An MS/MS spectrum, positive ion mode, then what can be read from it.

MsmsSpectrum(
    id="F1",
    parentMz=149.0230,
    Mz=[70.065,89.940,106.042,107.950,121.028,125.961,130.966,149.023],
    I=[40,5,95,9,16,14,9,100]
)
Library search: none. Formula: undetermined. Losses from the precursor: CO to 121.028. Low-mass fragments fit 70.065 C4H8N+. Commonly read as 70.065 (proline immonium), though other structures fit. Eluted at 485 s.

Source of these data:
Sample origin: Homo sapiens
Material: serum (reference material SRM 909c)
Method: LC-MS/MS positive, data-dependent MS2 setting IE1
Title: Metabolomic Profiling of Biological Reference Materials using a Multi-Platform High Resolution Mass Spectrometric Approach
Keywords: Metabolomics, Biofluid
